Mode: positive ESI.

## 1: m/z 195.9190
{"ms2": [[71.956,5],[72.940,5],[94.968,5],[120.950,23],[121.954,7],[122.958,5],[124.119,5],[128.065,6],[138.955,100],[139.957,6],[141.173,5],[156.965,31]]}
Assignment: Reads as inorganic or metal-containing ion. (p = 0.80). RT = 0.3 min

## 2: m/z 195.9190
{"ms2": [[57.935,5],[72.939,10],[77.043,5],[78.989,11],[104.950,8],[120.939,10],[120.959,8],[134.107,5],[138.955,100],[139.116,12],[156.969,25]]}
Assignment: Reads as inorganic or metal-containing ion. (p = 0.80). RT = 0.4 min

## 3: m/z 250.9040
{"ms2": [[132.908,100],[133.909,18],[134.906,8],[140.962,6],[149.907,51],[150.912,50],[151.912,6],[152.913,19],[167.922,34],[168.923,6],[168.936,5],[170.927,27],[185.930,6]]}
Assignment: Reads as inorganic or metal-containing ion. (p = 0.80). RT = 0.4 min

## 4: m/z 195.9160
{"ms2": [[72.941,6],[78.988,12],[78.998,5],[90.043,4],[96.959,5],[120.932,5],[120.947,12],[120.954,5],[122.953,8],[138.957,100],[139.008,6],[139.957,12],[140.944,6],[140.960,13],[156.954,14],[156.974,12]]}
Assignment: Reads as inorganic or metal-containing ion. (p = 0.80). RT = 0.4 min

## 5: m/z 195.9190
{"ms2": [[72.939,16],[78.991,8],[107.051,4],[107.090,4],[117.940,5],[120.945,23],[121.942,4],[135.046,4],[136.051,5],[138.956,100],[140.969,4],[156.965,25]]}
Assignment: Reads as inorganic or metal-containing ion. (p = 0.80). RT = 0.4 min

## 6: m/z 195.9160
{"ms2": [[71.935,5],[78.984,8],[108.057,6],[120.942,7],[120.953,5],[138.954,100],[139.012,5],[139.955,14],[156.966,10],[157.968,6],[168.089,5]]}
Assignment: Reads as inorganic or metal-containing ion. (p = 0.80). RT = 0.5 min

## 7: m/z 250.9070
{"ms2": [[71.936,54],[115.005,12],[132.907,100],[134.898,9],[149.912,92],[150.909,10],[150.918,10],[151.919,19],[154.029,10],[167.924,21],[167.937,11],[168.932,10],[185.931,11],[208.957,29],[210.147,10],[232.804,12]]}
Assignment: Reads as inorganic or metal-containing ion. (p = 0.65). RT = 0.5 min

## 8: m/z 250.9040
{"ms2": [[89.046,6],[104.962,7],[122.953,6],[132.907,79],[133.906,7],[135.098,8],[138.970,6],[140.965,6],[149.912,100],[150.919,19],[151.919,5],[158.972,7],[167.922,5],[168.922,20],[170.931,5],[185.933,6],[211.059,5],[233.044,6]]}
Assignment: Reads as inorganic or metal-containing ion. (p = 0.80). RT = 0.6 min

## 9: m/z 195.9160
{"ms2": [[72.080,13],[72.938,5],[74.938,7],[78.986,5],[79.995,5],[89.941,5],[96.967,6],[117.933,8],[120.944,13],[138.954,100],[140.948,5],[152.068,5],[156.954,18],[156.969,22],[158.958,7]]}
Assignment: Reads as inorganic or metal-containing ion. (p = 0.80). RT = 0.6 min

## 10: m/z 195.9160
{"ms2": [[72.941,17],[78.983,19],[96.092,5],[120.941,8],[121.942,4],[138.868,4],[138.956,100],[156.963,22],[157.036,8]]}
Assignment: Reads as inorganic or metal-containing ion. (p = 0.80). RT = 0.6 min

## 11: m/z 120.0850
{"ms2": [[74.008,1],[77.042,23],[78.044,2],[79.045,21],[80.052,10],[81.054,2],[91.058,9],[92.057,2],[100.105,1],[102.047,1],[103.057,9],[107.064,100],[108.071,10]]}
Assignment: Ion formula C5H14NS+; adduct and structure open. This scan alone may not settle the call. Some main peaks are unassigned, so the spectrum may be mixed. RT = 0.6 min

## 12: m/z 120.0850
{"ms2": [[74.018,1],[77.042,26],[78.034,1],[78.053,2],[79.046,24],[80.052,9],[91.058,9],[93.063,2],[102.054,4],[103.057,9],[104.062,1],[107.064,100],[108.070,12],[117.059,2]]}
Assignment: Ion formula C5H14NS+; adduct and structure open. This scan alone may not settle the call. Some main peaks are unassigned, so the spectrum may be mixed. RT = 0.6 min

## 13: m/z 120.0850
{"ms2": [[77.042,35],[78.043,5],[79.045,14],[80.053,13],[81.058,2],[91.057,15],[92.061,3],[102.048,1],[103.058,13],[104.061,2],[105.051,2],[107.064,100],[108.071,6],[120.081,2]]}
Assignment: Ion formula C5H14NS+; adduct and structure open. This scan alone may not settle the call. Some main peaks are unassigned, so the spectrum may be mixed. RT = 0.7 min

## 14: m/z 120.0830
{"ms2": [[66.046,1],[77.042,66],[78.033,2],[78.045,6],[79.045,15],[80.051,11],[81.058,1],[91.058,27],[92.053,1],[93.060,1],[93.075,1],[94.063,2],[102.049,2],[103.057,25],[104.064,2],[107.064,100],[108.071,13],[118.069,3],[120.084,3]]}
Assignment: Mass differences fit NH3 to 103.057. Small ions: 80.051 C5H6N+. No confident formula. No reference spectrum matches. RT = 0.7 min

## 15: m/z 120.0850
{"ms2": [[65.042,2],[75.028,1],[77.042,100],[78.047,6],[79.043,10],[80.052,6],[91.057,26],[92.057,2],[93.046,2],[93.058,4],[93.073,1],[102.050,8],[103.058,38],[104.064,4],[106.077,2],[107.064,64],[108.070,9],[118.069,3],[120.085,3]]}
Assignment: Ion formula C5H14NS+; adduct and structure open. This scan alone may not settle the call. (p = 0.93). RT = 0.7 min.
Annotated peaks: 120.085: precursor; 103.058: C5H11S+; 91.057: C4H11S+; 77.042: C3H9S+

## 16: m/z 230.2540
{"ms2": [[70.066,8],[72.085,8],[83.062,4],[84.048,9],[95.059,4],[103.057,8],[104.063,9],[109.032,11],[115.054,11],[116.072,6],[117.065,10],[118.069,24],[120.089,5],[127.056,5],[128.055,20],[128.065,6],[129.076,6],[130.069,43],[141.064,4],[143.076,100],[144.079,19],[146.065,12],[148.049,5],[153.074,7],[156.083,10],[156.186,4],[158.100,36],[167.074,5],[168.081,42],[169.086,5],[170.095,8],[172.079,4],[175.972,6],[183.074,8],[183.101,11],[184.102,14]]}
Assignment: No confident formula. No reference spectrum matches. RT = 0.7 min

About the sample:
Organism or sample type: Bacillus velezensis and Rhizoctonia solani
MS platform: Xevo G2 Q-Tof
Preparation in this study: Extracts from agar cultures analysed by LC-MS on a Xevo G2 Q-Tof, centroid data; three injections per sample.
Setting: co-culture zone, pathogen side
Treatment: co-culture with R. solani
Title: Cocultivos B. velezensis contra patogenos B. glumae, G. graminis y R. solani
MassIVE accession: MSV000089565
